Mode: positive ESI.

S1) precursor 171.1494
Masse 55.018, Int. 3; Masse 55.055, Int. 16 C4H7+; Masse 69.070, Int. 14 C5H9+; Masse 72.045, Int. 53 C3H6NO+ (C6H13N lost); Masse 83.086, Int. 22 C6H11+ (C3H8N2O lost); Masse 86.060, Int. 5 C4H8NO+ (C5H11N lost); Masse 89.071, Int. 91 C3H9N2O+ (C6H10 lost); Masse 93.070, Int. 3; Masse 97.101, Int. 7 C7H13+ (C2H6N2O lost); Masse 111.044, Int. 4; Masse 124.030, Int. 3; Masse 126.055, Int. 5; Masse 127.050, Int. 3; Masse 139.039, Int. 5; Masse 171.149, Int. 100 C9H19N2O+ precursor
Best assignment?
Ion C9H19N2O+, likely [M+H]+ of C9H18N2O; structure open. RT = 4 s.
Candidates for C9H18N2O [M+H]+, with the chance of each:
  3-Cyclohexyl-1,1-dimethylurea, CN(C)C(=O)NC1CCCCC1 27%
  not listed 73%

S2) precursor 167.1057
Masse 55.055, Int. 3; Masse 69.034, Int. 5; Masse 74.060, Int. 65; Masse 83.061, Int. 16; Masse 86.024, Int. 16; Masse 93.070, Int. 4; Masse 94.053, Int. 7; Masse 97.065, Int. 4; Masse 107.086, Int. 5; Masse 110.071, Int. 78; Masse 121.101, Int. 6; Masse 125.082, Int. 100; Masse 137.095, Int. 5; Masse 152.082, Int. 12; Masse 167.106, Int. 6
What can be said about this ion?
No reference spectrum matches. Formula: undetermined. Small ions: 125.082 C5H9N4+, 121.101 C9H13+, 110.071 C5H8N3+. RT = 5 s

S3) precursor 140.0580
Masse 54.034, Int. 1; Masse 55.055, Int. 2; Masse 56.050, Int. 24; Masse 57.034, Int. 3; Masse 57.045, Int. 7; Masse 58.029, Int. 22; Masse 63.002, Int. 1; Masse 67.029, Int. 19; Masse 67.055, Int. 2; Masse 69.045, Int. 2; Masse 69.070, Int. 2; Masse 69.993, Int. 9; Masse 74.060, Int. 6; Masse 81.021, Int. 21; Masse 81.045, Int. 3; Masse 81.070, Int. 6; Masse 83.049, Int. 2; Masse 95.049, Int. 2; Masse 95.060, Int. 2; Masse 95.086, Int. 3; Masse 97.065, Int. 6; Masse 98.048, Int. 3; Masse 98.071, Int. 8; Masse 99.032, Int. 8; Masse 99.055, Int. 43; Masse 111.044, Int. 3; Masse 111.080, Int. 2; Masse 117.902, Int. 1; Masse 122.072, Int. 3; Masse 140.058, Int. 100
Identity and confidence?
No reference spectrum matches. Formula: undetermined. Small ions: 111.044 C6H7O2+, 99.055 C4H7N2O+, 81.045 C4H5N2+, 74.060 C3H8NO+, 67.055 C5H7+, 67.029 C3H3N2+, 57.045 C2H5N2+. RT = 8 s

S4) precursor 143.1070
Masse 55.018, Int. 3; Masse 55.055, Int. 39 C4H7+ (C4H8O2 lost); Masse 57.070, Int. 9 C4H9+ (C4H6O2 lost); Masse 59.050, Int. 4; Masse 69.034, Int. 4 C4H5O+ (C4H10O lost); Masse 69.070, Int. 100 C5H9+ (C3H6O2 lost); Masse 71.050, Int. 8 C4H7O+ (C4H8O lost); Masse 72.045, Int. 9; Masse 73.028, Int. 5 C3H5O2+ (C5H10 lost); Masse 79.054, Int. 4; Masse 83.049, Int. 4 C5H7O+ (C3H8O lost); Masse 83.086, Int. 68 C6H11+ (C2H4O2 lost); Masse 85.065, Int. 6 C5H9O+ (C3H6O lost); Masse 86.060, Int. 4; Masse 87.092, Int. 24; Masse 97.065, Int. 9 C6H9O+ (C2H6O lost); Masse 97.101, Int. 16 C7H13+ (CH2O2 lost); Masse 98.060, Int. 15; Masse 107.085, Int. 8 C8H11+ (2 H2O lost); Masse 115.087, Int. 6; Masse 125.060, Int. 4; Masse 125.096, Int. 5 C8H13O+ (H2O lost); Masse 136.005, Int. 4; Masse 143.107, Int. 5 C8H15O2+ precursor
Annotation?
Ion C8H15O2+, likely [M+H]+ of C8H14O2; structure open. RT = 10 s

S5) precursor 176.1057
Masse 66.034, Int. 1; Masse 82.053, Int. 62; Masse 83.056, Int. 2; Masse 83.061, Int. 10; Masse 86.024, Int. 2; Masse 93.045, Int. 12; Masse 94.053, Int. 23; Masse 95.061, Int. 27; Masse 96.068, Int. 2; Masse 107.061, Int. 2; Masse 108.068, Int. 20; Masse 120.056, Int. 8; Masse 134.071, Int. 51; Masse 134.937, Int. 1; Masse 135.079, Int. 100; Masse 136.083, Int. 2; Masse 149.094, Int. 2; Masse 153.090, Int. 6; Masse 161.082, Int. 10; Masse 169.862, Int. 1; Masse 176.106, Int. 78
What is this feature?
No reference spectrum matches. Formula: undetermined. Small ions: 161.082 C8H9N4+, 134.071 C7H8N3+, 120.056 C6H6N3+. RT = 14 s

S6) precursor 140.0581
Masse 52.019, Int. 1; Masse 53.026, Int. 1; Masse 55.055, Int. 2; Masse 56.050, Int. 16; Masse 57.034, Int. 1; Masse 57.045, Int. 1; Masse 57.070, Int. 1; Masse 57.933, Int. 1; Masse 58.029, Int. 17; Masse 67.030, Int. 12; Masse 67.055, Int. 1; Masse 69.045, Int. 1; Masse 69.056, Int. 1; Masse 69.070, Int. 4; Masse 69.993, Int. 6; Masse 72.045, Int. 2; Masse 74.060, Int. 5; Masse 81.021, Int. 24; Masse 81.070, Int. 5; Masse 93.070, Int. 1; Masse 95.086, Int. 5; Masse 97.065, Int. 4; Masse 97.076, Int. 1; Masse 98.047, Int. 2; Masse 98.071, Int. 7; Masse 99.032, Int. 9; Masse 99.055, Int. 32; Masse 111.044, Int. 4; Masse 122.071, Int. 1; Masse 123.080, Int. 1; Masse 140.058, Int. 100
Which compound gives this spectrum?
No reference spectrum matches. Formula: undetermined. Small ions: 111.044 C6H7O2+, 99.055 C4H7N2O+, 74.060 C3H8NO+, 72.045 C3H6NO+, 67.030 C3H3N2+. RT = 19 s

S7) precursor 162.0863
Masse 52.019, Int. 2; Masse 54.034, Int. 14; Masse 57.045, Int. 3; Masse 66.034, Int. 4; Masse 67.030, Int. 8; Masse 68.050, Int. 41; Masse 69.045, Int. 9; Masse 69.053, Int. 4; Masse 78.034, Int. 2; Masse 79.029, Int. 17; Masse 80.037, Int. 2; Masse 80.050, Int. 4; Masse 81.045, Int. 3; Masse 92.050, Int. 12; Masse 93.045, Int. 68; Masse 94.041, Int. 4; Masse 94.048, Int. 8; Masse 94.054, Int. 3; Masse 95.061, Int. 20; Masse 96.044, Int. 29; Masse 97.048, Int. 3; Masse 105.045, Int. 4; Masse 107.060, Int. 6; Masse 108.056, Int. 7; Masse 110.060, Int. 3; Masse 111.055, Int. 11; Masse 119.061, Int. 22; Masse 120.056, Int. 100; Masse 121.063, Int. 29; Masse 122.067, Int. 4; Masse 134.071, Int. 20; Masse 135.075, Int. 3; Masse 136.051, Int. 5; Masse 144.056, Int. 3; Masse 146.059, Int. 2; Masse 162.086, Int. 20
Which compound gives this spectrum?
Composition C8H9N4+; not identified further. The selected precursor is its M+1 isotope peak. RT = 24 s

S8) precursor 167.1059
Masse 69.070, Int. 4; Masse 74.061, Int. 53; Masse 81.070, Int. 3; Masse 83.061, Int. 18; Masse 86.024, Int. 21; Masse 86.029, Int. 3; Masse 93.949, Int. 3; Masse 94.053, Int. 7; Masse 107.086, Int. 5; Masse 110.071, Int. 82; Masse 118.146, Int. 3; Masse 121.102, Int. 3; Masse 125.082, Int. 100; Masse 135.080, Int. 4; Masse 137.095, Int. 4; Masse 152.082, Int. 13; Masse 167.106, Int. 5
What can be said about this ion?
Ion formula probably C10H15O2+. A better scan would help confirm this. Much of the strong signal is not assigned to this ion. RT = 26 s

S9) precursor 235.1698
Masse 57.071, Int. 13 C4H9+; Masse 88.022, Int. 8; Masse 117.040, Int. 6; Masse 117.070, Int. 8 C9H9+; Masse 179.108, Int. 14 C11H15O2+ (C4H8 lost); Masse 214.101, Int. 7; Masse 235.170, Int. 100 C15H23O2+ precursor
Best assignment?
Tentatively 3,5-Ditert-butyl-4-hydroxybenzaldehyde, CC(C)(C)c1cc(C=O)cc(C(C)(C)C)c1O (C15H22O2, [M+H]+). RT = 28 s.
Candidates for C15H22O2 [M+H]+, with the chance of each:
  3,5-Ditert-butyl-4-hydroxybenzaldehyde, CC(C)(C)c1cc(C=O)cc(C(C)(C)C)c1O 53%
  3,5-Di-tert-butylsalicylaldehyde, CC(C)(C)c1cc(C=O)c(O)c(C(C)(C)C)c1 13%
  not listed 34%

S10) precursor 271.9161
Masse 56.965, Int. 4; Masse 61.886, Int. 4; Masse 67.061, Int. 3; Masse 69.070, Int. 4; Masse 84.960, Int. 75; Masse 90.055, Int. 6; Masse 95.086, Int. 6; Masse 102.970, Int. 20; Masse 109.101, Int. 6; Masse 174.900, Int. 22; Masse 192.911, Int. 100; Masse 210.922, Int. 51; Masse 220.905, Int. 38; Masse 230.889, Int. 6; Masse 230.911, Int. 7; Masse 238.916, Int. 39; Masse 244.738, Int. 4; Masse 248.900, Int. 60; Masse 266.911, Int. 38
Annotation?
Likely inorganic or metal-containing ion. RT = 39 s

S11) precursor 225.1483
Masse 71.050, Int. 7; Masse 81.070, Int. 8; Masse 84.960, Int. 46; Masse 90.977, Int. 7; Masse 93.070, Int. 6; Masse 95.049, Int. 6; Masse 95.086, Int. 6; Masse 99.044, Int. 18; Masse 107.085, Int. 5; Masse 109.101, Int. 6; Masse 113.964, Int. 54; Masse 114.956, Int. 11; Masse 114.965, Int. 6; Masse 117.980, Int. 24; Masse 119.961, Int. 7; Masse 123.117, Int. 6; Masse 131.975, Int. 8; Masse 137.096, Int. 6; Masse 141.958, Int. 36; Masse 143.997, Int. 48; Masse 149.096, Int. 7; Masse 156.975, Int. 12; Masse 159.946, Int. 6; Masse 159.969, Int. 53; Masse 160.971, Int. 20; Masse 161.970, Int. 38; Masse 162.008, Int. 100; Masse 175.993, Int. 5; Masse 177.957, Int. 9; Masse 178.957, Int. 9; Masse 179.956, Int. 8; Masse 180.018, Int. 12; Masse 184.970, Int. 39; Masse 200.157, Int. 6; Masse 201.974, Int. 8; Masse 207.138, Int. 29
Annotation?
Ion formula probably C13H21O3+. A better scan would help confirm this. Much of the strong signal is not assigned to this ion. RT = 39 s

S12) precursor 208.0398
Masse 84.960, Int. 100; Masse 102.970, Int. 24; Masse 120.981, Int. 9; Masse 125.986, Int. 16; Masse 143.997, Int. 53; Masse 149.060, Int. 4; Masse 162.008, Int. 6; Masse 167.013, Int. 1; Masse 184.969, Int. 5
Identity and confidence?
Likely calcium adduct ion: CaC7H10N3O2+. RT = 40 s

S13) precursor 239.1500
Masse 57.070, Int. 6 C4H9+; Masse 59.050, Int. 5 C3H7O+; Masse 84.960, Int. 7; Masse 89.060, Int. 100 C4H9O2+ (piece *CCOCCO); Masse 95.086, Int. 8 C7H11+; Masse 133.086, Int. 48 C6H13O3+ (piece *CCOCCOCCO); Masse 147.117, Int. 5; Masse 149.027, Int. 5; Masse 201.910, Int. 6; Masse 214.272, Int. 6; Masse 216.266, Int. 5; Masse 239.148, Int. 9 C10H23O6+ precursor
Which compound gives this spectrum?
[M+H]+ of C10H22O6, probably pentaethylene glycol, OCCOCCOCCOCCOCCO. Class: Organooxygen compounds. RT = 44 s.
Candidates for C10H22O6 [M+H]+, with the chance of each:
  pentaethylene glycol, OCCOCCOCCOCCOCCO 87%
  not listed 13%

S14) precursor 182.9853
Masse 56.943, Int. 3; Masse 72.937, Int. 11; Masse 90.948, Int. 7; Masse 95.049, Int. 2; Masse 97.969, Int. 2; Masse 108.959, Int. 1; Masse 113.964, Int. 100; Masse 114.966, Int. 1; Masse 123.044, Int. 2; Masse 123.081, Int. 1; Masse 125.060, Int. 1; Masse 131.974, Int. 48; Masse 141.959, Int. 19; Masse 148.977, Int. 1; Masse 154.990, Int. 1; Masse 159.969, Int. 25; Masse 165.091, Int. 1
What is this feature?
Likely inorganic or metal-containing ion. RT = 45 s

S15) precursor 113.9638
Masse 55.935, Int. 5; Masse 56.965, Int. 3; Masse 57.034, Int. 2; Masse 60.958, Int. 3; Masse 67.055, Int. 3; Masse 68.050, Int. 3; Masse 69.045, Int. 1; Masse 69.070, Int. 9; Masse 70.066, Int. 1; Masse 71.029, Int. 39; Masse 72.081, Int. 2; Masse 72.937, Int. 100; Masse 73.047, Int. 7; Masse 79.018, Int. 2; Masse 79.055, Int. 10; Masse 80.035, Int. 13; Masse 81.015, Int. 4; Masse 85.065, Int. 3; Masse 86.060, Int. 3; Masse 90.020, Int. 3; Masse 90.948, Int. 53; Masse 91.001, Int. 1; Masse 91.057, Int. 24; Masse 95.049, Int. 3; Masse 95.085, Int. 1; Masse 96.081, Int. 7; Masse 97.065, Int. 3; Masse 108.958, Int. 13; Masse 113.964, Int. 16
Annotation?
Likely iron adduct ion: FeC2H4NO+. RT = 46 s

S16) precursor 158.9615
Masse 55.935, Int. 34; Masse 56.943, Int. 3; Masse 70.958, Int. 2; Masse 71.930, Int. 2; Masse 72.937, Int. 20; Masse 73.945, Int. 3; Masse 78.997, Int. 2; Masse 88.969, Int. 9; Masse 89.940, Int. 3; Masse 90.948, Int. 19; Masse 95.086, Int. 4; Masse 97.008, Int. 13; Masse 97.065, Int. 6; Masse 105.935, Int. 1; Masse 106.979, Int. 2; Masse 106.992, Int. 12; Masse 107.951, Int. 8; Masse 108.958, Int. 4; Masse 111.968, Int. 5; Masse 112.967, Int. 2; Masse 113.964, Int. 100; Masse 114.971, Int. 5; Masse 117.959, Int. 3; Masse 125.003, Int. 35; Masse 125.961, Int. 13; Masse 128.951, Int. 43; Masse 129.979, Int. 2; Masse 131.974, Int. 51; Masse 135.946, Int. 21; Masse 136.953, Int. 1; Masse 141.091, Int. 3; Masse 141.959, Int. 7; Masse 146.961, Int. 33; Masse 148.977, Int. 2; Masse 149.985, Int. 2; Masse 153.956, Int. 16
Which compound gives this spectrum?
Likely inorganic or metal-containing ion. RT = 46 s

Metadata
Instrument: Q Exactive
Run type: blank
Method: C18 positive ESI, Q Exactive
Data set: Amerindians UrbanizationGradient
